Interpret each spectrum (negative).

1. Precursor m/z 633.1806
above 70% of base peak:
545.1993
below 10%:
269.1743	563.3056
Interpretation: Tentative composition C30H33O15-. A better scan would help confirm this. It comes off at 54.4 min. CE 35.

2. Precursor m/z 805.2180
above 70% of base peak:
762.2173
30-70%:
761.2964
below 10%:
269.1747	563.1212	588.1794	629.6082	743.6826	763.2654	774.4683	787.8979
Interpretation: Tentative composition C37H41O20-. A better scan would help confirm this. Much of the strong signal is not assigned to this ion. It comes off at 54.3 min. CE 35.

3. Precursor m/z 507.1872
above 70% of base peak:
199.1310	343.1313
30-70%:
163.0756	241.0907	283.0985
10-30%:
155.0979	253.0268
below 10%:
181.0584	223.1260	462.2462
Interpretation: Composition C25H31O11-; not identified further. A better scan would help confirm this. It comes off at 54.7 min. CE 35.

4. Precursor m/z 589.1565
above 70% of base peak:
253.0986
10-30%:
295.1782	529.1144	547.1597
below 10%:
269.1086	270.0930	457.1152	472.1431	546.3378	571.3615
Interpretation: Composition C28H29O14-; not identified further. A better scan would help confirm this. Much of the strong signal is not assigned to this ion. It comes off at 54.1 min. CE 35.

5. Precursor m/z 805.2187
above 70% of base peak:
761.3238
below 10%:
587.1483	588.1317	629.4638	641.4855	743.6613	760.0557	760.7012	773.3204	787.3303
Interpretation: Tentative composition C37H41O20-. A better scan would help confirm this. Much of the strong signal is not assigned to this ion. It comes off at 54.7 min. CE 35.

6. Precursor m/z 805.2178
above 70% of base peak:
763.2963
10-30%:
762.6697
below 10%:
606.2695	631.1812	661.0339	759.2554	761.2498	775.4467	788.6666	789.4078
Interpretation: Tentative composition C37H41O20-. A better scan would help confirm this. Much of the strong signal is not assigned to this ion. It comes off at 54.4 min. CE 35.

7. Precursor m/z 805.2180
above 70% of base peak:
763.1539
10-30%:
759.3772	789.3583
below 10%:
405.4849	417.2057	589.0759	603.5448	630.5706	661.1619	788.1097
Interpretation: Tentative composition C37H41O20-. A better scan would help confirm this. Much of the strong signal is not assigned to this ion. It comes off at 54.3 min. CE 35.

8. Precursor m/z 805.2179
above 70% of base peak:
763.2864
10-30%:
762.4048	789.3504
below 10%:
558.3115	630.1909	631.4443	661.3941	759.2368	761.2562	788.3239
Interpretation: Tentative composition C37H41O20-. A better scan would help confirm this. Much of the strong signal is not assigned to this ion. It comes off at 54.4 min. CE 35.

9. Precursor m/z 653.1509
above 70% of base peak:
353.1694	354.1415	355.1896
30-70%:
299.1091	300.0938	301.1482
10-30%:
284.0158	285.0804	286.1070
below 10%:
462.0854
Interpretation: Tentative composition C32H28F3N4O4S2-. A better scan would help confirm this. It comes off at 54.3 min. CE 35.
Ranked candidates for C32H29F3N4O4S2 [M-H]-: CCCCc1nn(-c2ccccc2C(F)(F)F)c(=O)n1Cc1ccc(-c2ccccc2S(=O)(=O)NC(=O)c2ccc(C)s2)cc1 11%; CCCCc1nn(-c2ccccc2C(F)(F)F)c(=O)n1Cc1ccc(-c2ccccc2S(=O)(=O)NC(=O)c2sccc2C)cc1 7%; not listed 82%
Peak formulas, by exact mass: m/z 300.0938 C19H11FN3-

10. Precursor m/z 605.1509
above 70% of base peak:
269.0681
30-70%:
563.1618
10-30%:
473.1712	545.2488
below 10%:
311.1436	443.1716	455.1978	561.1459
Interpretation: Composition C28H29O15-; not identified further. A better scan would help confirm this. Much of the strong signal is not assigned to this ion. It comes off at 54.3 min. CE 35.

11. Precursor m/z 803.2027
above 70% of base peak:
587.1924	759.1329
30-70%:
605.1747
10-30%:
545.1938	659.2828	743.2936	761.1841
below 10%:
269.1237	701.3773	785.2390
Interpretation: Tentative composition C37H39O20-. It comes off at 54.2 min. CE 35.

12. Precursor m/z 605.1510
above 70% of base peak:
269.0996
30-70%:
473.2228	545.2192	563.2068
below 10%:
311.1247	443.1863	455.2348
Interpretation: Composition C28H29O15-; not identified further. A better scan would help confirm this. Much of the strong signal is not assigned to this ion. It comes off at 54.4 min. CE 35.

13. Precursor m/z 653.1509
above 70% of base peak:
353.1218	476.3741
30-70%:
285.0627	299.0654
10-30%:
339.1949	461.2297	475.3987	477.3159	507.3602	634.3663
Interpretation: Tentative composition C32H29O15-. A better scan would help confirm this. Much of the strong signal is not assigned to this ion. It comes off at 54.6 min. CE 35.

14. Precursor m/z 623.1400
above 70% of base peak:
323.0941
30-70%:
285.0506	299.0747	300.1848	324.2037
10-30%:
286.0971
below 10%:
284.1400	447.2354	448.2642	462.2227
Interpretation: Composition C31H27O14-; not identified further. A better scan would help confirm this. It comes off at 54.8 min. CE 35.

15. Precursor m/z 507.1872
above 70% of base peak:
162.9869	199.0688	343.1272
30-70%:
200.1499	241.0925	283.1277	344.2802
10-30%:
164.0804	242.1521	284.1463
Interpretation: Composition C25H31O11-; not identified further. A better scan would help confirm this. It comes off at 54.9 min. CE 35.

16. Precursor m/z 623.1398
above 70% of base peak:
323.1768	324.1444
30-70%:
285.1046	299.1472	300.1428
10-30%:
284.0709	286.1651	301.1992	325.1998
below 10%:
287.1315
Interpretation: Tentative composition C31H27O14-. A better scan would help confirm this. It comes off at 54.9 min. CE 35.

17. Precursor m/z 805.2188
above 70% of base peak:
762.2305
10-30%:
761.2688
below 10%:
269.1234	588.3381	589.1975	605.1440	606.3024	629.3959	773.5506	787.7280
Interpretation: Tentative composition C37H41O20-. A better scan would help confirm this. Much of the strong signal is not assigned to this ion. It comes off at 54.2 min. CE 35.

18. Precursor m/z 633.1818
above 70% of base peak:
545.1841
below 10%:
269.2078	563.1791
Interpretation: Tentative composition C30H33O15-. A better scan would help confirm this. It comes off at 54.5 min. CE 35.

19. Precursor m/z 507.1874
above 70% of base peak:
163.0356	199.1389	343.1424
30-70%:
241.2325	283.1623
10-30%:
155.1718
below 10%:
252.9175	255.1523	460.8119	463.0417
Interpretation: Composition C25H31O11-; not identified further. A better scan would help confirm this. Much of the strong signal is not assigned to this ion. It comes off at 54.7 min. CE 35.

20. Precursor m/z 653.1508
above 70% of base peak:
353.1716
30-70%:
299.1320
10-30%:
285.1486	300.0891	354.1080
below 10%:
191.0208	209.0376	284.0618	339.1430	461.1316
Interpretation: Tentative composition C32H28F3N4O4S2-. A better scan would help confirm this. It comes off at 54.2 min. CE 35.

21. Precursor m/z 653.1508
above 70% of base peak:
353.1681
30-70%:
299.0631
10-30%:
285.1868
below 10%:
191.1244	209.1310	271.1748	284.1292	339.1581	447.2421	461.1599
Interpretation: Tentative composition C32H28F3N4O4S2-. A better scan would help confirm this. It comes off at 54.2 min. CE 35.

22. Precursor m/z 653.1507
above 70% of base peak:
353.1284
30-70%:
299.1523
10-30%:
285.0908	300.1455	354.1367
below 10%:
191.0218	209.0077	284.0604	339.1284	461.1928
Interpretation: Tentative composition C32H28F3N4O4S2-. A better scan would help confirm this. It comes off at 54.2 min. CE 35.
Ranked candidates for C32H29F3N4O4S2 [M-H]-: CCCCc1nn(-c2ccccc2C(F)(F)F)c(=O)n1Cc1ccc(-c2ccccc2S(=O)(=O)NC(=O)c2ccc(C)s2)cc1 11%; CCCCc1nn(-c2ccccc2C(F)(F)F)c(=O)n1Cc1ccc(-c2ccccc2S(=O)(=O)NC(=O)c2sccc2C)cc1 7%; not listed 82%

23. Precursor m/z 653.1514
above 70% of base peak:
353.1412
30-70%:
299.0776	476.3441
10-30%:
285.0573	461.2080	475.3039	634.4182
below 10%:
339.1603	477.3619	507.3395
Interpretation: Tentative composition C32H29O15-. It comes off at 54.6 min. CE 35.

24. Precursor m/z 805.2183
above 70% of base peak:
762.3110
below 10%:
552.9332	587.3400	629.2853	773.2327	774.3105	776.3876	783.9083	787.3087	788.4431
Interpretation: Tentative composition C37H41O20-. A better scan would help confirm this. Much of the strong signal is not assigned to this ion. It comes off at 54.7 min. CE 35.

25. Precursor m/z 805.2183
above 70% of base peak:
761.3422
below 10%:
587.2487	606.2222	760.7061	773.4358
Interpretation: Tentative composition C37H41O20-. A better scan would help confirm this. Much of the strong signal is not assigned to this ion. It comes off at 54.7 min. CE 35.

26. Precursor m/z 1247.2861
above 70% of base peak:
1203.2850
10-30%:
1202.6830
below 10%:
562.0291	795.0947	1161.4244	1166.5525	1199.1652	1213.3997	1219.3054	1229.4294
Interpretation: Composition C62H55O28-; not identified further. Another ion of the same compound would help confirm this. It comes off at 54.8 min. CE 35.

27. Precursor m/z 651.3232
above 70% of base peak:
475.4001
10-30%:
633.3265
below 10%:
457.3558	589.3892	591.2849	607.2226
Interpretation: Tentative formulas, best first: C31H55O10S2- (score 0.14, explains 49%). It comes off at 54.7 min. CE 35.

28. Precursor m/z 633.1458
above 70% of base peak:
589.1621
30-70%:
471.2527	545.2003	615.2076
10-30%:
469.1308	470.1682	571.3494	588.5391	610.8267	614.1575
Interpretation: Tentative composition C29H29O16-. A better scan would help confirm this. Much of the strong signal is not assigned to this ion. It comes off at 54.1 min. CE 35.

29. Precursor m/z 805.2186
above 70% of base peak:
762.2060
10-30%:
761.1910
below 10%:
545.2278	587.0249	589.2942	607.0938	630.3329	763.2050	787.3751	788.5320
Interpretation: Tentative composition C37H41O20-. A better scan would help confirm this. It comes off at 54.3 min. CE 35.

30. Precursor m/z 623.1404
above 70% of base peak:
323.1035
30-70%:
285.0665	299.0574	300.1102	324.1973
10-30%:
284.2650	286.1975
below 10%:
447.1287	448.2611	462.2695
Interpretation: Composition C31H27O14-; not identified further. A better scan would help confirm this. Much of the strong signal is not assigned to this ion. It comes off at 54.8 min. CE 35.

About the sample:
Listed for the study as a whole: Petroselinum crispum, blank sample
MS platform: LTQ-FT (Thermo Fisher Scientific)
Sample metadata: cultivar: Paramount; tissue: shoot; organism: Petroselinum crispum; treatment: greenhouse grown, 34S labeled
Data set: LC-MS analysis of parsley
Accession: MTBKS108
